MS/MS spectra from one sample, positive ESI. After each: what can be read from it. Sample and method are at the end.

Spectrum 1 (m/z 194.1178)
• 58.0656/0.152 "C3H8N+"
• 71.9521/0.059
• 107.0491/0.024 "C7H7O+ loss of C4H9NO"
• 112.9782/0.017
• 133.1010/0.019
• 135.0440/0.523 "C8H7O2+ loss of C3H9N"
• 194.1175/1.000 "precursor"
What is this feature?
Tentatively (4-carboxyphenyl)methyl-trimethylazanium, C[N+](C)(C)Cc1ccc(C(=O)O)cc1 (C11H16NO2, [M]+). Retention 2.5 min.
Structure candidates for C11H16NO2 [M]+, most likely first: (4-carboxyphenyl)methyl-trimethylazanium, C[N+](C)(C)Cc1ccc(C(=O)O)cc1, p=0.57; (3-carboxyphenyl)methyl-trimethylazanium, C[N+](C)(C)Cc1cccc(C(=O)O)c1, p=0.06; something else, p=0.37

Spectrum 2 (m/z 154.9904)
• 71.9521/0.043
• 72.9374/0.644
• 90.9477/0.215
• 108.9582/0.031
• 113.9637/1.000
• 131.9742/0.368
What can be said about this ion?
Likely inorganic or metal-containing ion. Retention 2.4 min.

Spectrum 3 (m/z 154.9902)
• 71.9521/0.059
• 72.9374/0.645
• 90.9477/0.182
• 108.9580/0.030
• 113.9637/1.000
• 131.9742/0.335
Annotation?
Likely inorganic or metal-containing ion. Retention 3.4 min.

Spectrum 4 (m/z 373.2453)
• 70.0655/0.060 "C4H8N+"
• 83.0606/0.169 "C4H7N2+"
• 84.0446/0.185 "C4H6NO+"
• 84.0809/0.094 "C5H10N+"
• 86.0965/1.000 "C5H12N+"
• 101.0711/0.079 "C4H9N2O+"
• 129.0657/0.278 "C5H9N2O2+"
• 129.1022/0.442 "C6H13N2O+"
• 130.0859/0.043 "C6H12NO2+"
• 132.1019/0.624 "C6H14NO2+"
• 169.1330/0.048 "C9H17N2O+"
• 196.1443/0.644 "C10H18N3O+"
• 197.1278/0.444 "C10H17N2O2+"
• 202.7688/0.043
• 214.1552/0.229 "C10H20N3O2+"
• 224.1396/0.196 "C11H18N3O2+"
• 242.1509/0.047 "C11H20N3O3+"
• 355.2341/0.254 "C17H31N4O4+ loss of H2O"
Which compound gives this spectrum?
Tentatively Gln-Leu-Ile, CCC(C)C(NC(=O)C(CC(C)C)NC(=O)C(N)CCC(N)=O)C(=O)O or a related isomer (C17H32N4O5, [M+H]+). Retention 2.6 min.
Structure candidates for C17H32N4O5 [M+H]+, most likely first: Gln-Ile-Leu, CCC(C)C(NC(=O)C(N)CCC(N)=O)C(=O)NC(CC(C)C)C(=O)O, p=0.08; Gln-Leu-Ile, CCC(C)C(NC(=O)C(CC(C)C)NC(=O)C(N)CCC(N)=O)C(=O)O, p=0.05; Gln-Leu-Leu, CC(C)CC(NC(=O)C(CC(C)C)NC(=O)C(N)CCC(N)=O)C(=O)O, p=0.05; something else, p=0.82

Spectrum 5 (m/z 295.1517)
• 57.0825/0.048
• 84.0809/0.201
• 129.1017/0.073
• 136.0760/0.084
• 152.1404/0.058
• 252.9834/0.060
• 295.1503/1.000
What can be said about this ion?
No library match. No confident formula. Low-mass fragments fit 136.0760 C8H10NO+, 84.0809 C5H10N+. Retention 2.9 min.

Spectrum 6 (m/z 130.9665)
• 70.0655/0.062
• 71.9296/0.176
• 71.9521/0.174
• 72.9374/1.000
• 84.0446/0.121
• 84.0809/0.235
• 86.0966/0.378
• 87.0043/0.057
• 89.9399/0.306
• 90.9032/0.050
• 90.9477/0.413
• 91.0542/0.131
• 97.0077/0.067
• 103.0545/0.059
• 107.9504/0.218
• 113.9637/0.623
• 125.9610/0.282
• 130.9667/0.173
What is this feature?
Likely iron adduct ion: FeC2H5NO2+. Retention 3.0 min.

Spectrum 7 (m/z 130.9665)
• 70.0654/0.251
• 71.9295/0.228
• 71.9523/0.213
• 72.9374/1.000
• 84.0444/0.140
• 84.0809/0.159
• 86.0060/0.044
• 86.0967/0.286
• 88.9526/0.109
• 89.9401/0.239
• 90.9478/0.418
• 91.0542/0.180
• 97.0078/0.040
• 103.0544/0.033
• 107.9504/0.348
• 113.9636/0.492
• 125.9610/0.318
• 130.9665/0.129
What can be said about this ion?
Likely inorganic or metal-containing ion. Retention 2.8 min.

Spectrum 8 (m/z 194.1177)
• 58.0656/0.156 "C3H8N+"
• 71.9521/0.070
• 94.0655/0.040 "C6H8N+"
• 107.0491/0.024 "C7H7O+ loss of C4H9NO"
• 111.9682/0.049
• 130.9889/0.020
• 133.1015/0.094 "C10H13+ loss of CH3NO2"
• 135.0440/0.570 "C8H7O2+ loss of C3H9N"
• 136.0470/0.019
• 147.1165/0.023
• 194.1174/1.000 "precursor"
What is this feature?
Tentatively (4-carboxyphenyl)methyl-trimethylazanium, C[N+](C)(C)Cc1ccc(C(=O)O)cc1 (C11H16NO2, [M]+). Retention 2.8 min.
Structure candidates for C11H16NO2 [M]+, most likely first: (4-carboxyphenyl)methyl-trimethylazanium, C[N+](C)(C)Cc1ccc(C(=O)O)cc1, p=0.55; (3-carboxyphenyl)methyl-trimethylazanium, C[N+](C)(C)Cc1cccc(C(=O)O)c1, p=0.06; something else, p=0.39

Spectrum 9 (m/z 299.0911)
• 81.0695/0.082 "C6H9+"
• 107.0492/1.000 "C7H7O+"
• 133.0650/0.453 "C9H9O+"
• 145.0650/0.397 "C10H9O+"
• 149.0598/0.067 "C9H9O2+"
• 150.1282/0.055
• 161.0600/0.093 "C10H9O2+"
• 187.0750/0.352 "C12H11O2+"
• 207.0829/0.073
• 225.0910/0.061 "C15H13O2+ loss of C2H2O3"
• 239.1066/0.097
• 239.7419/0.067
• 253.0857/0.340 "C16H13O3+ loss of CH2O2"
• 257.0802/0.239 "C15H13O4+ loss of C2H2O"
• 263.1061/0.912
• 271.0965/0.074 "C16H15O4+ loss of CO"
• 281.1168/0.903
• 299.0919/0.490 "precursor"
Which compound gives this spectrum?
Likely formula C17H14O5 ([M+H]+, ion C17H15O5+). Retention 3.2 min.

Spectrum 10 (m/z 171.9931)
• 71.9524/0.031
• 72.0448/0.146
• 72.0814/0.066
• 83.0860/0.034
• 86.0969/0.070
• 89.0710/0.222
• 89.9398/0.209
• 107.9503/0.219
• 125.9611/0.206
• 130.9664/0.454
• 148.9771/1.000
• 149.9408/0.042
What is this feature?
Likely inorganic or metal-containing ion. Retention 2.4 min.

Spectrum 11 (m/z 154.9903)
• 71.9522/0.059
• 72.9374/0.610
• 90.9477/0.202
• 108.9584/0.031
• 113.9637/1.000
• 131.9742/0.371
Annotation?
Likely inorganic or metal-containing ion. Retention 3.2 min.

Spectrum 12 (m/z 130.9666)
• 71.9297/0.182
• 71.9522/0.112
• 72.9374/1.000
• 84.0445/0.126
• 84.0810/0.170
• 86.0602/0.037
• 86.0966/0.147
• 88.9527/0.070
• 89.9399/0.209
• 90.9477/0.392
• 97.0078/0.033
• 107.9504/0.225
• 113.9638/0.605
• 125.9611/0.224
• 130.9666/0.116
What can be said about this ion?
Likely inorganic or metal-containing ion. Retention 2.4 min.

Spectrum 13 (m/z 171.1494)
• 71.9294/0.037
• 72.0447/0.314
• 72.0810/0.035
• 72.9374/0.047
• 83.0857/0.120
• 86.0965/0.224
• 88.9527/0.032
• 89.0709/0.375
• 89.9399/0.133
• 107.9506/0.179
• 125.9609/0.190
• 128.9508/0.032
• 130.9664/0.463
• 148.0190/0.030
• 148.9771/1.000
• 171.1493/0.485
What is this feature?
Ion formula probably C9H19N2O+. Some main peaks are unassigned, so the spectrum may be mixed. Retention 2.8 min.

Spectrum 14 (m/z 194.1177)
• 58.0655/0.236 "C3H8N+"
• 71.9522/0.100
• 107.0490/0.023
• 135.0440/0.670 "C8H7O2+ loss of C3H9N"
• 136.0475/0.030
• 194.1174/1.000 "precursor"
What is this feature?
Tentatively (4-carboxyphenyl)methyl-trimethylazanium, C[N+](C)(C)Cc1ccc(C(=O)O)cc1 (C11H16NO2, [M]+). Retention 3.1 min.
Structure candidates for C11H16NO2 [M]+, most likely first: (4-carboxyphenyl)methyl-trimethylazanium, C[N+](C)(C)Cc1ccc(C(=O)O)cc1, p=0.57; (3-carboxyphenyl)methyl-trimethylazanium, C[N+](C)(C)Cc1cccc(C(=O)O)c1, p=0.06; something else, p=0.37

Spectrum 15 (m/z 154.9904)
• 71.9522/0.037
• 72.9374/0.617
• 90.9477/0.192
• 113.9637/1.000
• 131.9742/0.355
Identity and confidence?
Likely inorganic or metal-containing ion. Retention 2.8 min.

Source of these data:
Source: Rattus norvegicus
Instrument: Q Exactive
Method: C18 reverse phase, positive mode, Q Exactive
Material: cecum
Setting: site MI
Extract: 50% MeOH
Title: CMI - SEED - Cecum Metabolomics
Accession: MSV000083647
